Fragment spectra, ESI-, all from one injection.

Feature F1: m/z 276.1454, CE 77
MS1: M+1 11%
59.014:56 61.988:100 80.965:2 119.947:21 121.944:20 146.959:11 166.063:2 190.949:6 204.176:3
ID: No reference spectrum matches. Candidate ion formulas, none certain: C12H22NO6- 0.75. Fragments with one fitting formula: 59.014 C2H3O2-. It comes off at 76 s.

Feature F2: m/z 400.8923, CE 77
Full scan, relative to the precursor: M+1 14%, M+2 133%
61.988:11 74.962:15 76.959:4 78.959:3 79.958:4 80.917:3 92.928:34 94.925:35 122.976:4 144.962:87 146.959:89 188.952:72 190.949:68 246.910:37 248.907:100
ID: Reads as inorganic or metal-containing ion. It comes off at 76 s.

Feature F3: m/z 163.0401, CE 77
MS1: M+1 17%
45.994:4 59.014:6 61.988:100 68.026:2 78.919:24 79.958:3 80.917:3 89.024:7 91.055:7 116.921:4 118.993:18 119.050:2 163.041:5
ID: Composition C9H7O3-; not identified further. Much of the strong signal is not assigned to this ion. It comes off at 77 s.

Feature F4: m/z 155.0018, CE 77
41.999:3 59.014:100[C2H3O2- (loss of CH4O3S)] 76.970:7[CHO2S- (loss of C2H6O3)] 80.908:2 80.917:5 80.965:10[HO3S- (loss of C3H6O2)] 81.987:2 85.004:3 120.033:2
ID: Best ion formula, uncertain: C3H7O5S-. This scan alone may not settle the call. It comes off at 77 s.

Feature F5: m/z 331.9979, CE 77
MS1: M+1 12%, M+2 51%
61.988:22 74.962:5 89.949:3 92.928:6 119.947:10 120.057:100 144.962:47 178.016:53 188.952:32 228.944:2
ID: Reads as metal adduct ion. It comes off at 77 s.

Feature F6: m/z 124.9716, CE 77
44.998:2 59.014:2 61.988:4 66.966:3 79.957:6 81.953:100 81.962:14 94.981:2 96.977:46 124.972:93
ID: Reads as inorganic or metal-containing ion. It comes off at 77 s.

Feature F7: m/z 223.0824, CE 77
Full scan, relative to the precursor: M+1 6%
59.014:100[C2H3O2- (loss of C6H12O5)] 61.988:10 78.959:51 79.957:7 80.917:3 80.965:2 99.926:5 115.921:8 122.976:16 139.017:3 153.032:5 181.063:2
ID: Composition C8H15O7-; not identified further. This scan alone may not settle the call. It comes off at 77 s.
Structure candidates for C7H14O5 [M+HCOO]-, most likely first: Methyl beta-Fucopyranoside, COC1OC(C)C(O)C(O)C1O: 4%; beta-Digitalopyranose, COC1C(O)C(C)OC(O)C1O: 3%; 4-O-methyl-Rha, COC1C(C)OC(O)C(O)C1O: 3%; not listed: 90%

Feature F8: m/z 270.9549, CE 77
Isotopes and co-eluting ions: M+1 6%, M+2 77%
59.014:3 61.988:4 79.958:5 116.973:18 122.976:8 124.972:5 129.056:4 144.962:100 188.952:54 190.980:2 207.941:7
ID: Reads as inorganic or metal-containing ion. It comes off at 77 s.

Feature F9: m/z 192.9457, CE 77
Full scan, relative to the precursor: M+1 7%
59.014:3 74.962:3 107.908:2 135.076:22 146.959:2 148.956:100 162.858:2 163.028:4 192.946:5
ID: Reads as inorganic or metal-containing ion. It comes off at 78 s.

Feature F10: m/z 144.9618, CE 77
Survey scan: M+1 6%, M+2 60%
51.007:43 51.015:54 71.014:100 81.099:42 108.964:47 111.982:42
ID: Best ion formula, uncertain: C6H3Cl2-. May be an in-source fragment. Much of the strong signal is not assigned to this ion. It comes off at 78 s.

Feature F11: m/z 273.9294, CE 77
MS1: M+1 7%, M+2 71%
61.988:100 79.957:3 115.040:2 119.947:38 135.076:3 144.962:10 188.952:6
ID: Reads as inorganic or metal-containing ion. It comes off at 78 s.

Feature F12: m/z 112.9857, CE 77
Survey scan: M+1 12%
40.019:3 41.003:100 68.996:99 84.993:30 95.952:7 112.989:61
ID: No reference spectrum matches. No confident formula. Neutral losses: CO2 to 68.996. Fragments with one fitting formula: 41.003 C2HO-. It comes off at 78 s.

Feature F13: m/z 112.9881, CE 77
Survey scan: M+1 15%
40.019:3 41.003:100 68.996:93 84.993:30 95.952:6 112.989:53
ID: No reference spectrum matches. No confident formula. Neutral losses: CO to 84.993. Fragments with one fitting formula: 41.003 C2HO-. It comes off at 79 s.

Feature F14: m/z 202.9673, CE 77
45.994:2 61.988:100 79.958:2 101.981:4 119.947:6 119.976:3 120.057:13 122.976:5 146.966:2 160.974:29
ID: Best ion formula, uncertain: C8H5Cl2O2-. This scan alone may not settle the call. Much of the strong signal is not assigned to this ion. The spectrum may be mixed. It comes off at 79 s.

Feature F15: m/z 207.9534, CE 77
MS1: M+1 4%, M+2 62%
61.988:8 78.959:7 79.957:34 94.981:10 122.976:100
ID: Reads as inorganic or metal-containing ion. It comes off at 80 s.

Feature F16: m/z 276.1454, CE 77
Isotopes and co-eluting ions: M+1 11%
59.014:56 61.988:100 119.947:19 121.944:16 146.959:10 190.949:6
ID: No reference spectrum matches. Candidate ion formulas, none certain: C12H22NO6- 0.78. Fragments with one fitting formula: 59.014 C2H3O2-. It comes off at 81 s.

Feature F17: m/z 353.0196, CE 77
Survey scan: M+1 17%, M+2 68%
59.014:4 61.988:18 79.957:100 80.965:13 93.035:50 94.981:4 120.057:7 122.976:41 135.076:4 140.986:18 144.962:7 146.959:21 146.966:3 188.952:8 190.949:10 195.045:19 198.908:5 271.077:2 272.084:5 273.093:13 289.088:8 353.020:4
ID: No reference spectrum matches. Candidate ion formulas, none certain: C12H9N4O7S- 0.43. Fragments with one fitting formula: 120.057 C6H6N3-, 93.035 C6H5O-. It comes off at 81 s.

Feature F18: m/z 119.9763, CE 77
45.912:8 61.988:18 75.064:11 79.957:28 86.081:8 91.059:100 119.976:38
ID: Best ion formula, uncertain: C2H2NO3S-. The spectrum may be mixed. It comes off at 81 s.

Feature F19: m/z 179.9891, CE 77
45.993:2 61.988:3 68.996:23[CF3- (loss of C2F3NO)] 76.959:2 79.953:1 79.957:4 91.946:2 95.989:1 112.002:2 116.015:1 120.057:12 122.976:4 179.989:100[precursor]
ID: Best ion formula, uncertain: C3F6NO-. This scan alone may not settle the call. It comes off at 81 s.

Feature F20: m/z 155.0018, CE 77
45.994:4 59.014:100[C2H3O2- (loss of CH4O3S)] 76.970:7[CHO2S- (loss of C2H6O3)] 79.958:3 80.965:9[HO3S- (loss of C3H6O2)] 85.004:7 100.948:2
ID: Best ion formula, uncertain: C3H7O5S-. This scan alone may not settle the call. It comes off at 82 s.

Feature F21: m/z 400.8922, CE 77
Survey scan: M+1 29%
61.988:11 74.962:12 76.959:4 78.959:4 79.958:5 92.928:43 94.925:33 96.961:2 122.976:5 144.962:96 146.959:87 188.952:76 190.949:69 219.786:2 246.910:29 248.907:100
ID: Reads as inorganic or metal-containing ion. It comes off at 82 s.

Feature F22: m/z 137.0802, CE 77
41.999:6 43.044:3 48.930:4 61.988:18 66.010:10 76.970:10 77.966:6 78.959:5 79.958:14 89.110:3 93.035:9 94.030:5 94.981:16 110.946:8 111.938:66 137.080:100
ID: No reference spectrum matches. No confident formula. It comes off at 82 s.

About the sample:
Sample origin: Mus musculus
Instrument: Thermo orbitrap exploris 240
Preparation in this study: Cells extracted with cold methanol containing D8-Phe, chloroform/water partition, 10-kDa filtration of aqueous phase; HILIC (BEH Amide) Vanquish coupled to Orbitrap Exploris 240, negative mode.
Genotype: control (empty vector)
Treatment: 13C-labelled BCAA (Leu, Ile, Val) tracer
Material: differentiated brown adipocytes
Time: 24 h
Sample: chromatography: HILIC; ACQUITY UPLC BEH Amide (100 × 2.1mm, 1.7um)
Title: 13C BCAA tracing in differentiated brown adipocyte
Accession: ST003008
